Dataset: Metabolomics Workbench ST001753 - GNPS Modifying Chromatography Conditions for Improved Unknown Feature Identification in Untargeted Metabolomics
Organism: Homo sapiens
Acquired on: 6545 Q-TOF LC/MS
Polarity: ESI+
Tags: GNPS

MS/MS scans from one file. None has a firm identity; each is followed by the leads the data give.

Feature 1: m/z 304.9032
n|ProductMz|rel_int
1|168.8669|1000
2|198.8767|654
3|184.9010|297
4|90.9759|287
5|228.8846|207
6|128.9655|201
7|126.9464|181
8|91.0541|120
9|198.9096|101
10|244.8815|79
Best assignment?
Likely inorganic or metal-containing ion. Estimated probability 0.80.

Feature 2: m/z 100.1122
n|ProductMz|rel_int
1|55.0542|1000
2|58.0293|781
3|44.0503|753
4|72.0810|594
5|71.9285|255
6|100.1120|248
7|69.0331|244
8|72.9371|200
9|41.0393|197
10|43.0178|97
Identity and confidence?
Best ion formula, uncertain: C6H14N+. The call may need more than this one scan. Estimated probability 0.84.
Assigned peaks: 41.0393: C3H5+ loss of C3H9N; 44.0503: C2H6N+ loss of C4H8; 55.0542: C4H7+ loss of C2H7N; 72.0810: C4H10N+ loss of C2H4; 100.1120: C6H14N+ (precursor)
Chance of each structure for C6H13N [M+H]+: CC1CCCCN1: 0.09; Cyclohexylamine, NC1CCCCC1: 0.05; something else: 0.86

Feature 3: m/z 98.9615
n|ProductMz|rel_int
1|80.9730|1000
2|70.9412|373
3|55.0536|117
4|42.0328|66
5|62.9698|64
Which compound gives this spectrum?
Likely inorganic or metal-containing ion. Estimated probability 0.80.

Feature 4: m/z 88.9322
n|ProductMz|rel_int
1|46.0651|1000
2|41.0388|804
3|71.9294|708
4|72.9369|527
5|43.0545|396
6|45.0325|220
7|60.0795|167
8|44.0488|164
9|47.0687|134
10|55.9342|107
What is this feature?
Likely iron adduct ion: FeHO2+. Estimated probability 0.97.

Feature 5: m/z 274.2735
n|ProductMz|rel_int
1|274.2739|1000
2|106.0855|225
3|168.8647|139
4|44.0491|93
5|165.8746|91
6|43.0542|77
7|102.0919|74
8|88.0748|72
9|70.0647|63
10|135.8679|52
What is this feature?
Composition C16H36NO2+; not identified further. Estimated probability 0.99.
Assigned peaks: 43.0542: C3H7+; 44.0491: C2H6N+; 70.0647: C4H8N+; 88.0748: C4H10NO+; 102.0919: C5H12NO+; 106.0855: C4H12NO2+; 274.2739: C16H36NO2+ (precursor)
Chance of each structure: Palmitic acid, CCCCCCCCCCCCCCCC(=O)O as [M+NH4]+: 0.30; Lauryldiethanolamine, CCCCCCCCCCCCN(CCO)CCO as [M+H]+: 0.20; something else: 0.50

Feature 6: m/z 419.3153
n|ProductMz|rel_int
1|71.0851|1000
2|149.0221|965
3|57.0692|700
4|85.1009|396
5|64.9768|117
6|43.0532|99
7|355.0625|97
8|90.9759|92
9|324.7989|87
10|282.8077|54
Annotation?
Best ion formula, uncertain: C26H43O4+. The call may need more than this one scan. Estimated probability 0.74.
Assigned peaks: 43.0532: C3H7+; 57.0692: C4H9+; 71.0851: C5H11+; 85.1009: C6H13+; 149.0221: C8H5O3+

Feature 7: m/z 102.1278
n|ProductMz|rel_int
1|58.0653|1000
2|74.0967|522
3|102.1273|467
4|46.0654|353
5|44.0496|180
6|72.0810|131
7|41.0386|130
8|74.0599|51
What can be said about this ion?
Likely Triethylamine, CCN(CC)CC (C6H15N, [M+H]+). Estimated probability 0.80.
Assigned peaks: 41.0386: C3H5+ loss of C3H11N; 44.0496: C2H6N+ loss of C4H10; 46.0654: C2H8N+ loss of C4H8; 58.0653: C3H8N+ loss of C3H8; 72.0810: C4H10N+ loss of C2H6; 74.0967: C4H12N+ loss of C2H4; 102.1273: C6H16N+ (precursor)
Chance of each structure for C6H15N [M+H]+: Triethylamine, CCN(CC)CC: 0.80; something else: 0.20

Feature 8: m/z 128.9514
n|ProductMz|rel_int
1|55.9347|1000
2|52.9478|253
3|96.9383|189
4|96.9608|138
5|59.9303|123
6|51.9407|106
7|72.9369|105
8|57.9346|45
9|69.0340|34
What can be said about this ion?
Likely inorganic or metal-containing ion. Estimated probability 0.80.

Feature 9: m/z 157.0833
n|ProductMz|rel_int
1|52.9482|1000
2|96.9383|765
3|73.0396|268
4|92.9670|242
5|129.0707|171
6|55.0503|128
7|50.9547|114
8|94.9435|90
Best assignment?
Likely inorganic or metal-containing ion. Estimated probability 0.80.

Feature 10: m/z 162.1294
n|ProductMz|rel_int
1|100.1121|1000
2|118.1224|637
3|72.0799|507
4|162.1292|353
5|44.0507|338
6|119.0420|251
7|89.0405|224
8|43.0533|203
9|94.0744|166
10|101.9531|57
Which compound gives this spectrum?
Small ions: 100.1121 C6H14N+, 72.0799 C4H10N+. Formula: undetermined. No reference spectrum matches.

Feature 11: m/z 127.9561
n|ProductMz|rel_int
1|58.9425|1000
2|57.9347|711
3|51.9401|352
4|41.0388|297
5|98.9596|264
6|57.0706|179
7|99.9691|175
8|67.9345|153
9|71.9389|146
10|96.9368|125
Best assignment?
Likely inorganic or metal-containing ion. Estimated probability 0.80.

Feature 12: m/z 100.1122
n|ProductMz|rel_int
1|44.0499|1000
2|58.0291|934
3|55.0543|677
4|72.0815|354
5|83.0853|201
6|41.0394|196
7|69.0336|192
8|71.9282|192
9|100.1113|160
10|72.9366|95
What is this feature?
Best ion formula, uncertain: C6H14N+. The call may need more than this one scan. Estimated probability 0.84.
Assigned peaks: 41.0394: C3H5+ loss of C3H9N; 44.0499: C2H6N+ loss of C4H8; 55.0543: C4H7+ loss of C2H7N; 72.0815: C4H10N+ loss of C2H4; 83.0853: C6H11+ loss of NH3; 100.1113: C6H14N+ (precursor)
Chance of each structure for C6H13N [M+H]+: CC1CCCCN1: 0.09; Cyclohexylamine, NC1CCCCC1: 0.05; something else: 0.86

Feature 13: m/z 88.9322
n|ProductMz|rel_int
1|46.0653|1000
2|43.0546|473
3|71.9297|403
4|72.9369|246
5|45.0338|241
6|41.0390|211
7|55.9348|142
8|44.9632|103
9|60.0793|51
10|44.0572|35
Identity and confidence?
Likely iron adduct ion: FeHO2+. Estimated probability 0.97.

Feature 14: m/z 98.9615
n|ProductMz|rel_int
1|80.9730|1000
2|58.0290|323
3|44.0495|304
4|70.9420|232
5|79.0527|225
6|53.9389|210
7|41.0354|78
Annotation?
Likely inorganic or metal-containing ion. Estimated probability 0.80.

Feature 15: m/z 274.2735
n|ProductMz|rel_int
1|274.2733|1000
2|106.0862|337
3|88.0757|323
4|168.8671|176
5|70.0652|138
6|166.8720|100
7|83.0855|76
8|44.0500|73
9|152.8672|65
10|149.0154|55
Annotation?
Composition C16H36NO2+; not identified further. Estimated probability 1.00.
Assigned peaks: 44.0500: C2H6N+; 70.0652: C4H8N+; 83.0855: C6H11+; 88.0757: C4H10NO+; 106.0862: C4H12NO2+; 274.2733: C16H36NO2+ (precursor)
Chance of each structure: Palmitic acid, CCCCCCCCCCCCCCCC(=O)O as [M+NH4]+: 0.30; Methyl pentadecanoate, CCCCCCCCCCCCCCC(=O)OC as [M+NH4]+: 0.06; Lauryldiethanolamine, CCCCCCCCCCCCN(CCO)CCO as [M+H]+: 0.05; something else: 0.59

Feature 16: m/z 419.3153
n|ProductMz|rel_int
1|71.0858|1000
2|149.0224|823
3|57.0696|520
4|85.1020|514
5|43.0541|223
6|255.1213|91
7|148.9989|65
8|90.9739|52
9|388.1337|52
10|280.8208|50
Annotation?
Best ion formula, uncertain: C26H43O4+. The call may need more than this one scan. Estimated probability 0.76.
Assigned peaks: 43.0541: C3H7+; 57.0696: C4H9+; 71.0858: C5H11+; 85.1020: C6H13+; 149.0224: C8H5O3+

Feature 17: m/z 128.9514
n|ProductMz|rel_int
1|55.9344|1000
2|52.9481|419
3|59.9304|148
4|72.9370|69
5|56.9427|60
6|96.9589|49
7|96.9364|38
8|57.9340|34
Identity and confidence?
Likely inorganic or metal-containing ion. Estimated probability 0.80.

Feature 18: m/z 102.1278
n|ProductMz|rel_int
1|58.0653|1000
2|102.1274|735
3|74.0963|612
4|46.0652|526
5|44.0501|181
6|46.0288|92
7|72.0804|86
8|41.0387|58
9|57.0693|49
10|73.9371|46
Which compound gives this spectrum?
Likely Triethylamine, CCN(CC)CC (C6H15N, [M+H]+). Estimated probability 0.80.
Assigned peaks: 41.0387: C3H5+ loss of C3H11N; 44.0501: C2H6N+ loss of C4H10; 46.0652: C2H8N+ loss of C4H8; 57.0693: C4H9+ loss of C2H7N; 58.0653: C3H8N+ loss of C3H8; 72.0804: C4H10N+ loss of C2H6; 74.0963: C4H12N+ loss of C2H4; 102.1274: C6H16N+ (precursor)
Chance of each structure for C6H15N [M+H]+: Triethylamine, CCN(CC)CC: 0.80; something else: 0.20

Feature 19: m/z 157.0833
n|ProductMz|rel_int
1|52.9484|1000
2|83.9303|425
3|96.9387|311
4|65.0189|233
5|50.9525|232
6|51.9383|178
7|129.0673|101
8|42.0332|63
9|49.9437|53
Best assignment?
Likely inorganic or metal-containing ion. Estimated probability 0.80.

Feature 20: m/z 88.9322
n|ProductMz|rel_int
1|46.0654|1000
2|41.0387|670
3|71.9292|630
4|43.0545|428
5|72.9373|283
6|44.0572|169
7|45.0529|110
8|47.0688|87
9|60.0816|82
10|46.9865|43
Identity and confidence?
Likely iron adduct ion: FeHO2+. Estimated probability 0.97.

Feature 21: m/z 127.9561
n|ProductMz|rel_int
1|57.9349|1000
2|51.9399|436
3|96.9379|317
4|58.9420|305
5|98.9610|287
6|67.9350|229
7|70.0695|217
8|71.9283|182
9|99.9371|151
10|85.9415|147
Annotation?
Likely inorganic or metal-containing ion. Estimated probability 0.80.

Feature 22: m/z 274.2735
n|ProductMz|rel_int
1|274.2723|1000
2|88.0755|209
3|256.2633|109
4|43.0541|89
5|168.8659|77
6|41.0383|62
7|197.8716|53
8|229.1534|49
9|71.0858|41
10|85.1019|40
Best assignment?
Composition C16H36NO2+; not identified further. Estimated probability 1.00.
Assigned peaks: 41.0383: C3H5+; 43.0541: C3H7+; 71.0858: C5H11+; 85.1019: C6H13+; 88.0755: C4H10NO+; 256.2633: C16H34NO+ loss of H2O; 274.2723: C16H36NO2+ (precursor)
Chance of each structure: Palmitic acid, CCCCCCCCCCCCCCCC(=O)O as [M+NH4]+: 0.30; Lauryldiethanolamine, CCCCCCCCCCCCN(CCO)CCO as [M+H]+: 0.12; something else: 0.58

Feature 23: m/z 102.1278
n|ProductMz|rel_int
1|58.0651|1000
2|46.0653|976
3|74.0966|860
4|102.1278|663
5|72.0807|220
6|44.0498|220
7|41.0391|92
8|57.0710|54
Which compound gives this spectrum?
Likely Triethylamine, CCN(CC)CC (C6H15N, [M+H]+). Likely class: Organonitrogen compounds. Estimated probability 0.80.
Assigned peaks: 41.0391: C3H5+ loss of C3H11N; 44.0498: C2H6N+ loss of C4H10; 46.0653: C2H8N+ loss of C4H8; 58.0651: C3H8N+ loss of C3H8; 72.0807: C4H10N+ loss of C2H6; 74.0966: C4H12N+ loss of C2H4; 102.1278: C6H16N+ (precursor)
Chance of each structure for C6H15N [M+H]+: Triethylamine, CCN(CC)CC: 0.80; something else: 0.20

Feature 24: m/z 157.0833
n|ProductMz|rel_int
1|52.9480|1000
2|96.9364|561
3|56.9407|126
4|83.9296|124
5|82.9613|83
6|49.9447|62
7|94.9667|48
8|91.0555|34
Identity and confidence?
Likely inorganic or metal-containing ion. Estimated probability 0.80.

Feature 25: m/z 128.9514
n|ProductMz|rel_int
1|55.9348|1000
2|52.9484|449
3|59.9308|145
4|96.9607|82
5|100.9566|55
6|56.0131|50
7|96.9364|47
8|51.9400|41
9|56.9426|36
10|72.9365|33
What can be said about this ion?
Likely inorganic or metal-containing ion. Estimated probability 0.80.

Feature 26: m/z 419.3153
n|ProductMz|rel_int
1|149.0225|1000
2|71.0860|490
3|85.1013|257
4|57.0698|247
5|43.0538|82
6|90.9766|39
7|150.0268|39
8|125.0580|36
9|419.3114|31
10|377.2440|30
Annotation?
Tentative formulas, best first: C26H43O4+ (score 0.89, explains 64%). Top candidate: [M+H]+ of C26H42O4. If C26H43O4+: fragment formulas: 149.0225 C8H5O3+, 85.1013 C6H13+, 71.0860 C5H11+, 57.0698 C4H9+, 43.0538 C3H7+. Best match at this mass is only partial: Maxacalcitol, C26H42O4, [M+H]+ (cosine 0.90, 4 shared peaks).

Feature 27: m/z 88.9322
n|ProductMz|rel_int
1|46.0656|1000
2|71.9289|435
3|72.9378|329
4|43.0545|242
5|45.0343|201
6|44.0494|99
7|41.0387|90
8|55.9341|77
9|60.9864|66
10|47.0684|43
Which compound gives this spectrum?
Likely iron adduct ion: FeHO2+. Estimated probability 0.97.

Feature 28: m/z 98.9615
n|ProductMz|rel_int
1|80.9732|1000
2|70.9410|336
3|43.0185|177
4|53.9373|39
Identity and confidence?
Likely inorganic or metal-containing ion. Estimated probability 0.80.

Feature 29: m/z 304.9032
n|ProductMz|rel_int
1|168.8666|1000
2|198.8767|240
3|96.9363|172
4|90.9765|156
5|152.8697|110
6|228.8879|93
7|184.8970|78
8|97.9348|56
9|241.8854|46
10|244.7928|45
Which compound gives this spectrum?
Likely inorganic or metal-containing ion. Estimated probability 0.80.

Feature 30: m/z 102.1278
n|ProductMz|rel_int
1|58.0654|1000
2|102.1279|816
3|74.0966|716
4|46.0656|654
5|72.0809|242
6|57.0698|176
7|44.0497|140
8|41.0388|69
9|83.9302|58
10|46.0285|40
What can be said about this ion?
Likely Triethylamine, CCN(CC)CC (C6H15N, [M+H]+). Estimated probability 0.80.
Assigned peaks: 41.0388: C3H5+ loss of C3H11N; 44.0497: C2H6N+ loss of C4H10; 46.0656: C2H8N+ loss of C4H8; 57.0698: C4H9+ loss of C2H7N; 58.0654: C3H8N+ loss of C3H8; 72.0809: C4H10N+ loss of C2H6; 74.0966: C4H12N+ loss of C2H4; 102.1279: C6H16N+ (precursor)
Chance of each structure for C6H15N [M+H]+: Triethylamine, CCN(CC)CC: 0.80; something else: 0.20
